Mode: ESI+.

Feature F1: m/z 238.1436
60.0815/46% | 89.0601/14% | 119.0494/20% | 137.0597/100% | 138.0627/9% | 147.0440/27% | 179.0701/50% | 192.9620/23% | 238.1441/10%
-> Fragments with one fitting formula: 89.0601 C4H9O2+, 60.0815 C3H10N+. It comes off at 62 s.

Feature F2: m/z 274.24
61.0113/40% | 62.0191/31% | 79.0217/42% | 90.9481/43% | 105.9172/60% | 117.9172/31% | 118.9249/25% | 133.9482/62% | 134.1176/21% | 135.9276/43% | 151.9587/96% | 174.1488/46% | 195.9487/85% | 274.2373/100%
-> Unassigned. It comes off at 81 s.

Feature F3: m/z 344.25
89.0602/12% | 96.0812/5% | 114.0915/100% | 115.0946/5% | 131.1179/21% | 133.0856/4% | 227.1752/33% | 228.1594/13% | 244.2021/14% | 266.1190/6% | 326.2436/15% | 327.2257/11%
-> Fragments with one fitting formula: 131.1179 C6H15N2O+, 114.0915 C6H12NO+, 96.0812 C6H10N+, 89.0602 C4H9O2+. It comes off at 84 s.

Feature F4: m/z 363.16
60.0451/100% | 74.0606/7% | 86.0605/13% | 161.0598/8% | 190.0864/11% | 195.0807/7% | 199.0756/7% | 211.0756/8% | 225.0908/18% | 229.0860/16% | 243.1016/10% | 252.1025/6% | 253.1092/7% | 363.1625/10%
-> Likely metal adduct ion. It comes off at 86 s.

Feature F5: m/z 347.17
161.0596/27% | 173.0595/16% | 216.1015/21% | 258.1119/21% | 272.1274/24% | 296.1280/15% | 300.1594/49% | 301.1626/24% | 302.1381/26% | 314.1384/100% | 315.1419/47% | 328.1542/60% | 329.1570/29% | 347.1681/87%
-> Unassigned. It comes off at 91 s.

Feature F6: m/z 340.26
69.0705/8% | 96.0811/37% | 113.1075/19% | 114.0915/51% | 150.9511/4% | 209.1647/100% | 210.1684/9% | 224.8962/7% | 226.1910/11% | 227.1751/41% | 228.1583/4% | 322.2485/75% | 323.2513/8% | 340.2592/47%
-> Fragments with one fitting formula: 114.0915 C6H12NO+, 113.1075 C6H13N2+, 96.0811 C6H10N+, 69.0705 C5H9+. It comes off at 97 s.

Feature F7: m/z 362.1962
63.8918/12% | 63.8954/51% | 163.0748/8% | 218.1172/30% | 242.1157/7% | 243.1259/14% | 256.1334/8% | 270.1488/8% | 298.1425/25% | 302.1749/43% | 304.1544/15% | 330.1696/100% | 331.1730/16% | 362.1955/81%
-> Not annotated. It comes off at 101 s.

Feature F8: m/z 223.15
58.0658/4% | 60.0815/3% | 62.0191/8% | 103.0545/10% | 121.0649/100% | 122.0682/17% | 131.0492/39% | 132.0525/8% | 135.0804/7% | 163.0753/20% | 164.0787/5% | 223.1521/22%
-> Fragments with one fitting formula: 103.0545 C8H7+. It comes off at 105 s.

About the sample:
Species: Euphorbiaceae
MS platform: Q-Exactive Plus
Preparation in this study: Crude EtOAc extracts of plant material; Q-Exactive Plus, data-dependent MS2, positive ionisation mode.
Setting: New Caledonia
Method: Q-Exactive Plus, ddMS2, positive mode
Material: plant crude extract
Extract: ethyl acetate
Study: New Caledonian Euphorbiaceae part1
Keywords: euphorbiaceae, new-caledonia
